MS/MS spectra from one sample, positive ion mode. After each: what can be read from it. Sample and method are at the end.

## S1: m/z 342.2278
53.8943 3
67.0546 5 C5H7+
69.0705 5 C5H9+
84.1011 4
95.0855 6 C7H11+
105.0335 47 C7H5O+
106.0368 23
109.1016 8 C8H13+
110.0602 7 C6H8NO+
119.0856 9 C9H11+
133.1017 4 C10H13+
137.0963 15 C9H13O+
149.0599 100 C9H9O2+
150.0633 82
152.1076 9 C9H14NO+
154.1227 12 C9H16NO+
163.0753 20 C10H11O2+
170.1178 34 C9H16NO2+
172.1332 15 C9H18NO2+
262.1468 4
268.1690 8
280.2267 9 C17H30NO2+ loss of CH2O3
298.2384 29 C17H32NO3+ loss of CO2
306.2075 8 C18H28NO3+ loss of 2 H2O
324.2165 10 C18H30NO4+ loss of H2O
342.2290 54 C18H32NO5+ (precursor)
Interpretation: Composition C18H32NO5+; not identified further. A better scan would help confirm this. Retention 250 s.

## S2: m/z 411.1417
59.0230 5
67.0546 6 C5H7+
69.0337 5 C4H5O+
69.0702 6 C5H9+
79.0546 5 C6H7+
81.0703 14 C6H9+
83.0495 7 C5H7O+
83.0855 12 C6H11+
93.0699 9 C7H9+
95.0857 11 C7H11+
99.0444 9 C5H7O2+
105.0702 9 C8H9+
107.0855 6 C8H11+
109.1013 12 C8H13+
111.0806 7 C7H11O+
119.0858 5 C9H11+
121.1015 10 C9H13+
125.0964 14 C8H13O+
133.1012 6 C10H13+
159.1170 8 C12H15+
163.1115 5 C11H15O+
207.1373 5 C13H19O2+
232.8413 5
269.1749 5
323.1919 5
333.2436 6
407.2316 5
411.1418 100 C21H24NaO7+ (precursor)
Interpretation: Tentative composition C21H24NaO7+. Retention 259 s.

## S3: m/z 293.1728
67.0547 13 C5H7+
71.0859 8 C5H11+
79.0546 9 C6H7+
81.0702 18 C6H9+
83.0859 9 C6H11+
91.0544 12 C7H7+
93.0700 62 C7H9+
95.0493 19 C6H7O+
95.0856 16 C7H11+
99.0805 9 C6H11O+
107.0856 17 C8H11+
109.0647 9 C7H9O+
109.1013 10 C8H13+
111.0805 24 C7H11O+
119.0857 10 C9H11+
121.1014 9 C9H13+
123.0417 84 C5H8NaO2+
125.0964 11 C8H13O+
133.1011 9 C10H13+
135.0802 9 C9H11O+
149.0962 19 C10H13O+
151.1121 15 C10H15O+
163.1119 11 C11H15O+
165.0894 13 C8H14NaO2+
183.0993 32 C8H16NaO3+
235.1305 21 C12H20NaO3+ loss of C3H6O
275.2007 39
293.1728 100 C15H26NaO4+ (precursor)
Interpretation: Tentative composition C15H26NaO4+. This spectrum alone may not be enough to confirm it. Retention 260 s.

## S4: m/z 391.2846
81.0702 9 C6H9+
95.0856 11 C7H11+
105.0700 6 C8H9+
107.0855 9 C8H11+
109.1011 13 C8H13+
119.0858 7 C9H11+
133.1013 8 C10H13+
135.1170 10 C10H15+
145.1013 11 C11H13+
147.1172 11 C11H15+
149.0235 24 C8H5O3+
149.0596 6 C9H9O2+
149.1328 7 C11H17+
159.1173 11 C12H15+
161.1324 9 C12H17+
163.1483 6 C12H19+
185.1327 6 C14H17+
191.1066 7 C12H15O2+
193.1223 7 C12H17O2+
199.1485 10 C15H19+
205.1222 7 C13H17O2+
213.1643 12 C16H21+
245.1544 8 C16H21O2+
309.2576 17 C23H33+ loss of CH6O4
319.2430 8 C24H31+ loss of H8O4
337.2526 17 C24H33O+ loss of 3 H2O
355.2636 100 C24H35O2+ loss of 2 H2O
373.2744 10 C24H37O3+ loss of H2O
Interpretation: Likely formula C24H38O4 ([M+H]+, ion C24H39O4+). Class: Steroids and steroid derivatives. Retention 256 s.
Ranked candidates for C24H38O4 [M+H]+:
3alpha,12beta-Dihydroxy-5beta-chol-9(11)-en-24-oic Acid, CC(CCC(=O)O)C1CCC2C3CCC4CC(O)CCC4(C)C3=CC(O)C12C: 15%
3beta-Hydroxy-11-oxo-5beta-cholan-24-oic Acid, CC(CCC(=O)O)C1CCC2C3CCC4CC(O)CCC4(C)C3C(=O)CC12C: 8%
3alpha,7beta-Dihydroxy-5beta-chol-22-en-24-oic Acid, CC(C=CC(=O)O)C1CCC2C3C(O)CC4CC(O)CCC4(C)C3CCC12C: 6%
7beta-Hydroxy-12-oxo-5beta-cholan-24-oic Acid, CC(CCC(=O)O)C1CCC2C3C(O)CC4CCCCC4(C)C3CC(=O)C12C: 5%
3beta,6beta-Dihydroxychol-4-en-24-oic Acid, CC(CCC(=O)O)C1CCC2C3CC(O)C4=CC(O)CCC4(C)C3CCC12C: 4%
not listed: 62%

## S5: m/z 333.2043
67.0546 1 C5H7+
81.0701 1 C6H9+
93.0702 1 C7H9+
95.0492 1 C6H7O+
95.0857 1 C7H11+
99.0443 1 C5H7O2+
105.0699 1 C8H9+
107.0855 1 C8H11+
109.1012 1 C8H13+
111.0805 1 C7H11O+
123.0809 1 C8H11O+
133.1014 1 C10H13+
139.1119 1 C9H15O+
145.1017 1 C11H13+
147.1167 1 C11H15+
149.0964 1 C10H13O+
158.1172 1
161.0960 1 C11H13O+
163.0282 1
163.1115 1 C11H15O+
177.0904 1 C11H13O2+
207.0995 1 C10H16NaO3+
243.0996 1
269.1050 1
275.1612 1 C15H24NaO3+ loss of C3H6O
315.1973 2
325.3240 1
333.2041 100 C18H30NaO4+ (precursor)
Interpretation: Tentative composition C18H30NaO4+. This ion alone may not settle the call. Retention 249 s.

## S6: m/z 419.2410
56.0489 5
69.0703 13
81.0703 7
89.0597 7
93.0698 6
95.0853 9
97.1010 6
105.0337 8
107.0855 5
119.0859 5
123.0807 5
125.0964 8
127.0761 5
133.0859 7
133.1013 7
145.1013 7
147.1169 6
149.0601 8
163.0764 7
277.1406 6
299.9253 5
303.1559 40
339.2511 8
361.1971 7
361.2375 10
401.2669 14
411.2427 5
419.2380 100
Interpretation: By mass alone: 147.1169 C11H15+, 145.1013 C11H13+, 133.1013 C10H13+, 133.0859 C6H13O3+, 125.0964 C8H13O+, 123.0807 C8H11O+, 119.0859 C9H11+, 107.0855 C8H11+, 97.1010 C7H13+, 95.0853 C7H11+, 93.0698 C7H9+, 89.0597 C4H9O2+, 81.0703 C6H9+, 69.0703 C5H9+. Retention 260 s.

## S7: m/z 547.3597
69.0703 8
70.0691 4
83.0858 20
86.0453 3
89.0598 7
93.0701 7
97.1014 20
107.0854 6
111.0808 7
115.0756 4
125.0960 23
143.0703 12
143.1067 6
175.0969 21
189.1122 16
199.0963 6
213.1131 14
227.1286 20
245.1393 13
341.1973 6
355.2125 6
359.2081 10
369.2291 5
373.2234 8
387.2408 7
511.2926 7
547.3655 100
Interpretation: By mass alone: 143.1067 C8H15O2+, 143.0703 C7H11O3+, 125.0960 C8H13O+, 115.0756 C6H11O2+, 111.0808 C7H11O+, 107.0854 C8H11+, 97.1014 C7H13+, 93.0701 C7H9+, 89.0598 C4H9O2+, 83.0858 C6H11+, 69.0703 C5H9+. Retention 260 s.

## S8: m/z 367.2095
71.0497 3 C4H7O+
81.0702 3 C6H9+
93.0702 3 C7H9+
95.0859 3 C7H11+
99.0444 3 C5H7O2+
105.0705 3 C8H9+
107.0862 2 C8H11+
109.1014 3 C8H13+
110.0603 6
111.0805 2 C7H11O+
121.0649 2 C8H9O+
125.0961 2 C8H13O+
133.1013 3 C10H13+
135.1172 3 C10H15+
153.0921 3 C9H13O2+
163.0752 2 C10H11O2+
199.0635 2
229.0741 3
241.0756 3
258.1863 3
259.0867 4
277.1000 2
279.1230 3
305.2096 2 C17H30NaO3+ loss of CH2O3
307.1172 4
349.1657 4
349.2018 6
367.2113 100 C18H32NaO6+ (precursor)
Interpretation: Tentative composition C18H32NaO6+. This spectrum alone may not be enough to confirm it. Retention 249 s.

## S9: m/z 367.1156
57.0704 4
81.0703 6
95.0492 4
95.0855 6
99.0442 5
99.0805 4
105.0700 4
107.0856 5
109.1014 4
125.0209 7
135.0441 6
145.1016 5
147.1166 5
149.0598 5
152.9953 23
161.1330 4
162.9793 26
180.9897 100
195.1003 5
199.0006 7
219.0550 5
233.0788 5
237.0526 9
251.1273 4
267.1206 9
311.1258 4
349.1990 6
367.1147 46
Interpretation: Candidate ion formulas, none certain: C14H24O9P+ (80% of fragment height); C16H24KO7+ (80% of fragment height). Under C14H24O9P+: peaks explained: 311.1258 C12H24O7P+, 237.0526 C8H14O6P+, 233.0788 C6H18O7P+, 199.0006 C4H8O7P+, 180.9897 C4H6O6P+, 162.9793 C4H4O5P+, 161.1330 C12H17+, 152.9953 C3H6O5P+, 149.0598 C9H9O2+, 147.1166 C11H15+, 145.1016 C11H13+, 135.0441 C8H7O2+, 107.0856 C8H11+, 105.0700 C8H9+, 99.0442 C5H7O2+, 95.0855 C7H11+, 81.0703 C6H9+. Retention 262 s.

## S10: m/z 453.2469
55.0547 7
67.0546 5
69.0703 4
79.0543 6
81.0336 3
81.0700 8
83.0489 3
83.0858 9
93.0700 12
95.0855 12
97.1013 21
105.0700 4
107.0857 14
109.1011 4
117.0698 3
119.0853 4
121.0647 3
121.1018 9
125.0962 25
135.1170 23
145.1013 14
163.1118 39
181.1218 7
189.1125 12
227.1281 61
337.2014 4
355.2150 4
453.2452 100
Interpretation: Possibly a dimer of the ion at 227.1281. By mass alone: 163.1118 C11H15O+, 145.1013 C11H13+, 135.1170 C10H15+, 125.0962 C8H13O+, 121.1018 C9H13+, 119.0853 C9H11+, 109.1011 C8H13+, 107.0857 C8H11+, 105.0700 C8H9+, 97.1013 C7H13+, 95.0855 C7H11+, 93.0700 C7H9+, 83.0858 C6H11+, 81.0700 C6H9+, 81.0336 C5H5O+, 79.0543 C6H7+, 69.0703 C5H9+, 67.0546 C5H7+, 55.0547 C4H7+. Retention 259 s.

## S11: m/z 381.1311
55.0549 2 C4H7+
57.0702 2 C4H9+
65.9023 2
79.0547 2 C6H7+
81.0705 3 C6H9+
83.0495 3 C5H7O+
85.0651 3 C5H9O+
93.0700 2 C7H9+
95.0493 4 C6H7O+
95.0859 2 C7H11+
97.1019 2 C7H13+
99.0438 2 C5H7O2+
101.0602 3 C5H9O2+
107.0850 2 C8H11+
109.0648 2 C7H9O+
111.0797 2 C7H11O+
119.0855 3 C9H11+
123.0422 3 C5H8NaO2+
139.9013 2
149.0599 3 C9H9O2+
195.1002 3 C9H16NaO3+
201.1279 3 C14H17O+
222.9239 2
235.1328 3 C14H19O3+
335.2198 7
381.1317 100 C20H22NaO6+ (precursor)
Interpretation: Tentative composition C20H22NaO6+. Retention 258 s.

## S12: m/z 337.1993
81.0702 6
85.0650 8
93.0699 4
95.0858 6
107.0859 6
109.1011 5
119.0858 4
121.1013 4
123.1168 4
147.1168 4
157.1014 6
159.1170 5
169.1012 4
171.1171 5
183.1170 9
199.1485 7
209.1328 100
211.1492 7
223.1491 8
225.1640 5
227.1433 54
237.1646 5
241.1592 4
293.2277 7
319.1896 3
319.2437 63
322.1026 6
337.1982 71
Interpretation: By mass alone: 171.1171 C13H15+, 159.1170 C12H15+, 157.1014 C12H13+, 107.0859 C8H11+, 95.0858 C7H11+, 85.0650 C5H9O+, 81.0702 C6H9+. Retention 254 s.

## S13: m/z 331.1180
55.0598 5
81.0703 9 C6H9+
83.0864 4 C6H11+
93.0699 6 C7H9+
95.0492 6 C6H7O+
95.0857 10 C7H11+
105.0332 8 C7H5O+
105.0699 5 C8H9+
107.0857 6 C8H11+
109.0647 5 C7H9O+
109.1011 6 C8H13+
121.0287 44 C7H5O2+
131.0868 5
145.1013 6 C11H13+
147.1174 5 C11H15+
149.0597 86 C9H9O2+
165.0548 100 C9H9O3+
179.0020 7
197.0122 50
215.0228 16
267.0538 36
269.0428 5
273.1471 7
285.0646 10
313.1779 13
331.1181 15 C18H19O6+ (precursor)
Interpretation: Likely formula C18H18O6 ([M+H]+, ion C18H19O6+). Retention 253 s.
Ranked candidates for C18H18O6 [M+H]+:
O=C(OCCOCCOC(=O)c1ccc(O)cc1)c1ccccc1 (in silico): 9%
O=C(OCCOCCOC(=O)c1ccccc1O)c1ccccc1 (in silico): 8%
not listed: 83%

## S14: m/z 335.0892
69.0702 5 C5H9+
71.0859 5
79.0544 3 C6H7+
81.0699 5 C6H9+
85.0651 4 C5H9O+
93.0699 7 C7H9+
95.0855 7 C7H11+
97.0648 3 C6H9O+
99.0442 3 C5H7O2+
105.0335 19 C7H5O+
107.0857 8 C8H11+
109.1013 5
121.0642 4 C8H9O+
121.1014 3
123.0806 3 C8H11O+
123.1169 4
125.0958 4
133.1011 6 C10H13+
145.1013 4 C11H13+
151.1116 6
163.0756 20 C10H11O2+
191.1061 4
211.0938 12
223.0474 5
299.2005 5
317.1772 5
317.2100 25
335.0895 100 C18H16NaO5+ (precursor)
Interpretation: Tentative composition C18H16NaO5+. This ion alone may not settle the call. Retention 262 s.

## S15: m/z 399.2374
55.0548 12 C4H7+
59.0497 5 C3H7O+
67.0547 58 C5H7+
69.0339 5 C4H5O+
69.0703 4
79.0546 5 C6H7+
81.0702 15 C6H9+
83.0857 23 C6H11+
85.0649 4 C5H9O+
91.0543 3
93.0702 8 C7H9+
95.0856 11 C7H11+
97.1013 62 C7H13+
107.0856 19 C8H11+
109.1013 100 C8H13+
111.0808 7 C7H11O+
119.0856 10 C9H11+
125.0963 75 C8H13O+
135.0805 8 C9H11O+
137.0961 7 C9H13O+
143.1072 5 C8H15O2+
153.0915 5 C9H13O2+
155.1068 10 C9H15O2+
171.1016 9 C9H15O3+
173.1175 23 C9H17O3+
189.1123 54 C9H17O4+
227.1280 23 C12H19O4+
399.2386 63 C21H35O7+ (precursor)
Interpretation: Likely formula C21H34O7 ([M+H]+, ion C21H35O7+). Retention 252 s.

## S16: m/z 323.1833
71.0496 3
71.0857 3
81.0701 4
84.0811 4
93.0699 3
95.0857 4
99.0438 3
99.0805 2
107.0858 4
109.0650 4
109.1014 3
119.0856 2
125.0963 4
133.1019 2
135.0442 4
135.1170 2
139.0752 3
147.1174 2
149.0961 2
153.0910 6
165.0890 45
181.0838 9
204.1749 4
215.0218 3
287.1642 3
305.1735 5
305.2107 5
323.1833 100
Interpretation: Neutral losses: H2O to 305.1735. By mass alone: 149.0961 C10H13O+, 135.1170 C10H15+, 125.0963 C8H13O+, 119.0856 C9H11+, 109.1014 C8H13+, 109.0650 C7H9O+, 107.0858 C8H11+, 99.0805 C6H11O+, 99.0438 C5H7O2+, 95.0857 C7H11+, 93.0699 C7H9+, 84.0811 C5H10N+, 81.0701 C6H9+, 71.0857 C5H11+, 71.0496 C4H7O+. Candidate ion formulas, none certain: C16H28NaO5+ (79% of fragment height). Retention 258 s.

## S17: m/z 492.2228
69.9784 4
89.0598 21 C4H9O2+
105.0339 11 C7H5O+
149.0237 48 C8H5O3+
149.0600 100 C9H9O2+
157.1013 6 C12H13+
175.1124 7 C12H15O+
193.0864 19 C11H13O3+
230.9702 5
235.1342 5
465.1519 5
Interpretation: Likely formula C25H30O9 ([M+NH4]+, ion C25H34NO9+). Retention 252 s.

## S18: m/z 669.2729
67.0547 22 C5H7+
79.0545 15 C6H7+
83.0494 28 C5H7O+
91.0544 21 C7H7+
93.0699 16 C7H9+
95.0492 54 C6H7O+
105.0699 13 C8H9+
117.0700 19 C9H9+
129.0699 23 C10H9+
131.0859 16 C10H11+
141.0700 34 C11H9+
143.0857 33 C11H11+
157.1014 12 C12H13+
161.0964 11 C11H13O+
167.0855 18 C13H11+
169.1013 100 C13H13+
181.1010 16 C14H13+
183.1168 18 C14H15+
185.1324 18 C14H17+
209.1324 14 C16H17+
227.1434 80 C16H19O+
287.1649 12 C18H23O3+
369.1675 22 C20H26NaO5+
429.1884 18 C22H30NaO7+
489.2102 33 C24H34NaO9+
549.2321 28
609.2528 43 C28H42NaO13+ loss of C2H4O2
669.2728 50 C30H46NaO15+ (precursor)
Interpretation: Likely formula C30H46O15 ([M+Na]+, ion C30H46NaO15+). This ion alone may not settle the call. Retention 255 s.

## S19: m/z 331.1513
81.0700 3 C6H9+
93.0699 3
95.0857 2
105.0335 11 C7H5O+
109.1013 3
121.0286 3 C7H5O2+
123.0810 2
149.0599 73 C9H9O2+
165.0548 19 C9H9O3+
173.1316 2
197.0122 5
203.1070 2
267.0544 4
285.0656 2
313.1806 2
320.1649 2
331.1518 100 C17H24NaO5+ (precursor)
Interpretation: Likely formula C17H24O5 ([M+Na]+, ion C17H24NaO5+). A better scan would help confirm this. Retention 258 s.

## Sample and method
Source: Homo sapiens
Instrument: Q Exactive
Preparation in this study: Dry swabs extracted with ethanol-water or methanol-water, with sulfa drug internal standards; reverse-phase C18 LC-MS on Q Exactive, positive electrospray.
Run details: material: feces swab; clinical group: Staphylococcus aureus device infection; time: day 35; treatment: bacteriophage therapy with antibiotics; method: C18 reverse phase, positive ESI, Q Exactive; extract: ethanol-water (9:1)
Dataset: Bacteriophage
Accession: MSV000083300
